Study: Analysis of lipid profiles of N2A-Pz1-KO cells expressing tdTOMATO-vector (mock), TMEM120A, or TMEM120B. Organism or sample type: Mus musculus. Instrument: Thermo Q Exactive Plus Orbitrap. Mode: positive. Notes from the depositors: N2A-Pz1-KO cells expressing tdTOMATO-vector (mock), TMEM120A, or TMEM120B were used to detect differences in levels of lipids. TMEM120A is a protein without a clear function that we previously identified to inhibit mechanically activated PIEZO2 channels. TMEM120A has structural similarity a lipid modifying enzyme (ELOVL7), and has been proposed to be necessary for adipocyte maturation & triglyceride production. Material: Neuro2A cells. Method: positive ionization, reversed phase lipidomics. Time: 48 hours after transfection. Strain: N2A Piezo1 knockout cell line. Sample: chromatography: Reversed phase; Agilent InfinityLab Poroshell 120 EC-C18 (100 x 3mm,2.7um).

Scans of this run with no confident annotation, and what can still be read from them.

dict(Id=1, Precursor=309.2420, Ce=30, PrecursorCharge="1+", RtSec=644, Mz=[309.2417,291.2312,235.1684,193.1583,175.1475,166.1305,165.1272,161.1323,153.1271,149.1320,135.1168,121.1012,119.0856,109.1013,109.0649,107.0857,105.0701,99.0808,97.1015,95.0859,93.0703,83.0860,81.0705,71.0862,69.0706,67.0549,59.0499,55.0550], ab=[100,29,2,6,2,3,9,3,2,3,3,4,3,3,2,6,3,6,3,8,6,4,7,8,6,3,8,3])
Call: C19H33O3+; most likely C19H32O3 as [M+H]+. No structure assigned.
Annotated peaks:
- m/z 55.0550 C4H7+
- m/z 59.0499 C3H7O+
- m/z 67.0549 C5H7+
- m/z 69.0706 C5H9+
- m/z 71.0862 C5H11+
- m/z 81.0705 C6H9+
- m/z 83.0860 C6H11+
- m/z 93.0703 C7H9+
- m/z 95.0859 C7H11+
- m/z 97.1015 C7H13+
- m/z 99.0808 C6H11O+
- m/z 105.0701 C8H9+
- m/z 107.0857 C8H11+
- m/z 109.0649 C7H9O+
- m/z 109.1013 C8H13+
- m/z 119.0856 C9H11+
- m/z 121.1012 C9H13+
- m/z 135.1168 C10H15+
- m/z 149.1320 C11H17+
- m/z 153.1271 C10H17O+
- m/z 161.1323 C12H17+
- m/z 165.1272 C11H17O+
- m/z 193.1583 C13H21O+
- m/z 309.2417 C19H33O3+ precursor
Candidates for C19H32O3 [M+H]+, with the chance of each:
- 30% CCCCCc1cc(C)c(CCCCCCCCC(=O)O)o1
- 3% 8-(3,4-dimethyl-5-pentylfuran-2-yl)octanoic acid, CCCCCc1oc(CCCCCCCC(=O)O)c(C)c1C
- 67% other

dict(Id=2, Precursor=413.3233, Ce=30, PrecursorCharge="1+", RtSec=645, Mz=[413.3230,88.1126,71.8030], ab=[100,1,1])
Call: Composition C22H46NaO5+; not identified further. Another ion of the same compound would help confirm this.

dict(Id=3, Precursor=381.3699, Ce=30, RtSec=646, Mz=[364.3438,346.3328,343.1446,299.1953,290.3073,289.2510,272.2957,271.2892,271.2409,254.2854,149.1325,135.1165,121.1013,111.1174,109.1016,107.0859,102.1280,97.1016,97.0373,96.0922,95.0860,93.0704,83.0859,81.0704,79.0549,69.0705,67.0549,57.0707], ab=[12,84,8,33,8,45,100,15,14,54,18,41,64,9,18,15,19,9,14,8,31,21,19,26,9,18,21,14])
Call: Neutral losses: NH3 to 364.3438. Fragments with one fitting formula: 149.1325 C11H17+, 121.1013 C9H13+, 111.1174 C8H15+, 109.1016 C8H13+, 107.0859 C8H11+, 102.1280 C6H16N+, 97.1016 C7H13+, 95.0860 C7H11+, 93.0704 C7H9+, 83.0859 C6H11+, 81.0704 C6H9+, 79.0549 C6H7+, 69.0705 C5H9+, 67.0549 C5H7+. Formula: undetermined. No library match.

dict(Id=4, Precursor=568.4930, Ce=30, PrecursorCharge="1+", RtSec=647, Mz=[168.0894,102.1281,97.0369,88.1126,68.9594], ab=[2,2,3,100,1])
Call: Fragments with one fitting formula: 88.1126 C5H14N+. Candidate ion formulas, none certain: C34H66NO5+ (score 0.89, explains 74%). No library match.

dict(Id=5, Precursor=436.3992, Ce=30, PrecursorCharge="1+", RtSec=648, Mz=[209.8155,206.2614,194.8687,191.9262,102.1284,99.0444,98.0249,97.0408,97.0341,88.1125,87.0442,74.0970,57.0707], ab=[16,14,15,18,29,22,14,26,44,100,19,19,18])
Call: Fragments with one fitting formula: 102.1284 C6H16N+, 99.0444 C5H7O2+, 88.1125 C5H14N+, 87.0442 C4H7O2+, 74.0970 C4H12N+. Formula: undetermined. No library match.

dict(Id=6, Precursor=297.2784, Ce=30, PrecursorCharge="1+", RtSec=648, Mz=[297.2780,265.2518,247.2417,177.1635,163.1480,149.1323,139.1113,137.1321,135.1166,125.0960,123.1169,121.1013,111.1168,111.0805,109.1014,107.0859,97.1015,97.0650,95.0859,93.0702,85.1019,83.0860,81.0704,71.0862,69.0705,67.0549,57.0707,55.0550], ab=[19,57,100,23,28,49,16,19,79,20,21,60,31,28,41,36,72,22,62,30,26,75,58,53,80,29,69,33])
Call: Composition C19H37O2+; not identified further. Class: Fatty Acyls.
Annotated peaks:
- m/z 55.0550 C4H7+
- m/z 57.0707 C4H9+
- m/z 67.0549 C5H7+
- m/z 69.0705 C5H9+
- m/z 71.0862 C5H11+
- m/z 81.0704 C6H9+
- m/z 83.0860 C6H11+
- m/z 85.1019 C6H13+
- m/z 93.0702 C7H9+
- m/z 95.0859 C7H11+
- m/z 97.0650 C6H9O+
- m/z 97.1015 C7H13+
- m/z 107.0859 C8H11+
- m/z 109.1014 C8H13+
- m/z 111.0805 C7H11O+
- m/z 111.1168 C8H15+
- m/z 121.1013 C9H13+
- m/z 123.1169 C9H15+
- m/z 125.0960 C8H13O+
- m/z 135.1166 C10H15+
- m/z 137.1321 C10H17+
- m/z 139.1113 C9H15O+
- m/z 149.1323 C11H17+
- m/z 163.1480 C12H19+
- m/z 297.2780 C19H37O2+ precursor

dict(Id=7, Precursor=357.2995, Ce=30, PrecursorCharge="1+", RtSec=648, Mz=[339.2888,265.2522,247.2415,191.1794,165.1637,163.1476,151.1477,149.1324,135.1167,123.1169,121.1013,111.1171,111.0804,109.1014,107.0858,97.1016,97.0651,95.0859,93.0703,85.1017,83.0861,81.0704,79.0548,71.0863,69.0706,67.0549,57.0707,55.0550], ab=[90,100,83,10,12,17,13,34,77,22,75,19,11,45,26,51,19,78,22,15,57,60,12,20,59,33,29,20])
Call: Composition C21H41O4+; not identified further. Class: Glycerolipids.
Annotated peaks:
- m/z 55.0550 C4H7+
- m/z 57.0707 C4H9+
- m/z 67.0549 C5H7+
- m/z 69.0706 C5H9+
- m/z 71.0863 C5H11+
- m/z 79.0548 C6H7+
- m/z 81.0704 C6H9+
- m/z 83.0861 C6H11+
- m/z 85.1017 C6H13+
- m/z 93.0703 C7H9+
- m/z 95.0859 C7H11+
- m/z 97.0651 C6H9O+
- m/z 97.1016 C7H13+
- m/z 107.0858 C8H11+
- m/z 109.1014 C8H13+
- m/z 111.0804 C7H11O+
- m/z 111.1171 C8H15+
- m/z 121.1013 C9H13+
- m/z 123.1169 C9H15+
- m/z 135.1167 C10H15+
- m/z 149.1324 C11H17+
- m/z 151.1477 C11H19+
- m/z 163.1476 C12H19+
- m/z 165.1637 C12H21+
- m/z 191.1794 C14H23+

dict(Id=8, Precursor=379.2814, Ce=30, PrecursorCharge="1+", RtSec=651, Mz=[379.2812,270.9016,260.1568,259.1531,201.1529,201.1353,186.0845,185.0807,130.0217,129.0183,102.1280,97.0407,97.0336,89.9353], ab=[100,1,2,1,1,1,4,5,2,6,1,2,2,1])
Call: Composition C21H40NaO4+; not identified further. Another ion of the same compound would help confirm this.

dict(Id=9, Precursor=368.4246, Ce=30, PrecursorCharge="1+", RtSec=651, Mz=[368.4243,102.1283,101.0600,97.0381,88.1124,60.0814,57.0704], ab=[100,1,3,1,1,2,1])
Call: Tentative composition C25H54N+. This spectrum alone may not be enough to confirm it.
Annotated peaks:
- m/z 57.0704 C4H9+
- m/z 60.0814 C3H10N+
- m/z 88.1124 C5H14N+
- m/z 102.1283 C6H16N+
- m/z 368.4243 C25H54N+ precursor
Candidates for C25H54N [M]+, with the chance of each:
- 7% docosyl(trimethyl)azanium, CCCCCCCCCCCCCCCCCCCCCC[N+](C)(C)C
- 3% dodecyl-dimethyl-undecylazanium, CCCCCCCCCCCC[N+](C)(C)CCCCCCCCCCC
- 90% other

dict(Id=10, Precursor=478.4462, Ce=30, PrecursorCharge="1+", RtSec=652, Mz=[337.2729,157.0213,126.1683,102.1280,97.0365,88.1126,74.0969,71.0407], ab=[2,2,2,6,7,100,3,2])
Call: Fragments with one fitting formula: 102.1280 C6H16N+, 88.1126 C5H14N+. Formula: undetermined. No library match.

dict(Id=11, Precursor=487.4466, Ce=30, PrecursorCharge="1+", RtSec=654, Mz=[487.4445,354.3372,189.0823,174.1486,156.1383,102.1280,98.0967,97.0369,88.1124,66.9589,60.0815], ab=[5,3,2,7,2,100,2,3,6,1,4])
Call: Candidate ion formulas, none certain: C28H59N2O4+ (score 0.87, explains 66%). Under C28H59N2O4+: fragment formulas: 174.1486 C9H20NO2+, 102.1280 C6H16N+, 88.1124 C5H14N+. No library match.

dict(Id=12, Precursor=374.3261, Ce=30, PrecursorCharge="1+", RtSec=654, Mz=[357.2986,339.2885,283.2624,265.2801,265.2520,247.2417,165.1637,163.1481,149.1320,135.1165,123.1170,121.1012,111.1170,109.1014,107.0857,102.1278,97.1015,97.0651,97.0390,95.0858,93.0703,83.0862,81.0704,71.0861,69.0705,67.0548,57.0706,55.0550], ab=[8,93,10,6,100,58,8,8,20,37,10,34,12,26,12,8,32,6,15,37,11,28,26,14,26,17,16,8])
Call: Composition C21H44NO4+; not identified further. Class: Glycerolipids.
Annotated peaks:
- m/z 55.0550 C4H7+
- m/z 57.0706 C4H9+
- m/z 67.0548 C5H7+
- m/z 69.0705 C5H9+
- m/z 71.0861 C5H11+
- m/z 81.0704 C6H9+
- m/z 83.0862 C6H11+
- m/z 93.0703 C7H9+
- m/z 95.0858 C7H11+
- m/z 97.0651 C6H9O+
- m/z 97.1015 C7H13+
- m/z 107.0857 C8H11+
- m/z 109.1014 C8H13+
- m/z 111.1170 C8H15+
- m/z 121.1012 C9H13+
- m/z 123.1170 C9H15+
- m/z 135.1165 C10H15+
- m/z 149.1320 C11H17+
- m/z 163.1481 C12H19+
- m/z 165.1637 C12H21+
- m/z 247.2417 C18H31+

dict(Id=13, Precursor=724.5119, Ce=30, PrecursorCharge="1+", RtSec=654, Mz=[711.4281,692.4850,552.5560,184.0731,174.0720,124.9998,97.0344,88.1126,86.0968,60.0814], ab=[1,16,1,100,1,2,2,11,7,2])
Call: Tentative composition C37H75NO10P+. This spectrum alone may not be enough to confirm it.
Annotated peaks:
- m/z 184.0731 C5H15NO4P+

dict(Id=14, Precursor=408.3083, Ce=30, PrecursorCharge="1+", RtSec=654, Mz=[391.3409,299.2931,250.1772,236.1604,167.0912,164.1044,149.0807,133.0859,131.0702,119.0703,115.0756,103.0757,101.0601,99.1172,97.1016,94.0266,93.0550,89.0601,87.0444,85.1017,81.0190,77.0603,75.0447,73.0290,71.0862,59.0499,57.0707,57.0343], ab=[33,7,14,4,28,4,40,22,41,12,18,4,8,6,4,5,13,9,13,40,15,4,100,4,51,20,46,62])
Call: Fragments with one fitting formula: 133.0859 C6H13O3+, 131.0702 C6H11O3+, 119.0703 C5H11O3+, 115.0756 C6H11O2+, 101.0601 C5H9O2+, 99.1172 C7H15+, 93.0550 C3H9O3+, 89.0601 C4H9O2+, 87.0444 C4H7O2+, 85.1017 C6H13+, 75.0447 C3H7O2+, 71.0862 C5H11+. Often a marker: 133.0859 (polyethylene glycol unit); isomers are possible. Formula: undetermined. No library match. The spectrum may be mixed.

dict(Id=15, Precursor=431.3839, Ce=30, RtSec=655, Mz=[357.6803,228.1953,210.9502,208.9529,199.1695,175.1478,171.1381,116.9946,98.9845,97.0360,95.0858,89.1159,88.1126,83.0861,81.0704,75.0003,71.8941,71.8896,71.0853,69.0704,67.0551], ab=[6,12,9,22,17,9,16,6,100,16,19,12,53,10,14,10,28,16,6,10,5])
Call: Fragments with one fitting formula: 171.1381 C10H19O2+, 95.0858 C7H11+, 88.1126 C5H14N+, 83.0861 C6H11+, 81.0704 C6H9+, 71.0853 C5H11+, 69.0704 C5H9+. Formula: undetermined. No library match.

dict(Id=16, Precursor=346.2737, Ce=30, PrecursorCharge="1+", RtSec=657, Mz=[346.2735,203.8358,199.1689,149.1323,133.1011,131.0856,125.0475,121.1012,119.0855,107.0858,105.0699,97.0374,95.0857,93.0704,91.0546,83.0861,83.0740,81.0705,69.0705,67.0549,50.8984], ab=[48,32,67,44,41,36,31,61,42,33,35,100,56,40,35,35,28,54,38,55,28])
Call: Tentative composition C22H36NO2+.
Annotated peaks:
- m/z 67.0549 C5H7+
- m/z 69.0705 C5H9+
- m/z 81.0705 C6H9+
- m/z 83.0861 C6H11+
- m/z 91.0546 C7H7+
- m/z 93.0704 C7H9+
- m/z 95.0857 C7H11+
- m/z 105.0699 C8H9+
- m/z 107.0858 C8H11+
- m/z 119.0855 C9H11+
- m/z 121.1012 C9H13+
- m/z 125.0475 C6H7NO2+•
- m/z 131.0856 C10H11+
- m/z 133.1011 C10H13+
- m/z 149.1323 C11H17+
- m/z 199.1689 C12H23O2+
- m/z 346.2735 C22H36NO2+ precursor

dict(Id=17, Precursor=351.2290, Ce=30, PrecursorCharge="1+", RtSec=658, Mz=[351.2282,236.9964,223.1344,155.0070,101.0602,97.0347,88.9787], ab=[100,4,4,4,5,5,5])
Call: Tentative composition C22H32NaO2+. Another ion of the same compound would help confirm this.

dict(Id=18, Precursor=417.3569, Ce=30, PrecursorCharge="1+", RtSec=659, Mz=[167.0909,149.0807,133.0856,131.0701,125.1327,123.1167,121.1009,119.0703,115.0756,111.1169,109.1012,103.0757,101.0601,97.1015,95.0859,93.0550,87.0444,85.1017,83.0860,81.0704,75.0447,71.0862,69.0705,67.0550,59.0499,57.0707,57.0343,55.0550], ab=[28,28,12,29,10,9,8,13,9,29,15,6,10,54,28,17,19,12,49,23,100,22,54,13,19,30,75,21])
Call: C24H49O5+; most likely C24H48O5 as [M+H]+. No structure assigned. Class: Glycerolipids.
Annotated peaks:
- m/z 55.0550 C4H7+
- m/z 57.0343 C3H5O+
- m/z 57.0707 C4H9+
- m/z 59.0499 C3H7O+
- m/z 67.0550 C5H7+
- m/z 69.0705 C5H9+
- m/z 71.0862 C5H11+
- m/z 75.0447 C3H7O2+
- m/z 81.0704 C6H9+
- m/z 83.0860 C6H11+
- m/z 85.1017 C6H13+
- m/z 87.0444 C4H7O2+
- m/z 93.0550 C3H9O3+
- m/z 95.0859 C7H11+
- m/z 97.1015 C7H13+
- m/z 101.0601 C5H9O2+
- m/z 103.0757 C5H11O2+
- m/z 109.1012 C8H13+
- m/z 111.1169 C8H15+
- m/z 115.0756 C6H11O2+
- m/z 119.0703 C5H11O3+
- m/z 121.1009 C9H13+
- m/z 123.1167 C9H15+
- m/z 125.1327 C9H17+
- m/z 131.0701 C6H11O3+
- m/z 149.0807 C6H13O4+
- m/z 167.0909 C6H15O5+
Candidates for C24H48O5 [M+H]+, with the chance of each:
- 44% CCCCCCCCC=CCCCCCCCCOCC(O)COCC(O)CO
- 12% CCCCCCCCC=CCCCCCCCCOC(CO)COCC(O)CO
- 44% other

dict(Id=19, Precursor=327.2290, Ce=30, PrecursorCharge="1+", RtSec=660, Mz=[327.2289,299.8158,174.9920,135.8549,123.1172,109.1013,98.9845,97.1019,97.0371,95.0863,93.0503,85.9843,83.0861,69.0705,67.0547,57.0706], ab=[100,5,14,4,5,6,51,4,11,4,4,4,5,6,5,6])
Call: Tentative composition C20H32NaO2+. Another ion of the same compound would help confirm this.
Annotated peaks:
- m/z 57.0706 C4H9+
- m/z 67.0547 C5H7+
- m/z 69.0705 C5H9+
- m/z 83.0861 C6H11+
- m/z 95.0863 C7H11+
- m/z 97.1019 C7H13+
- m/z 109.1013 C8H13+
- m/z 123.1172 C9H15+
- m/z 327.2289 C20H32NaO2+ precursor
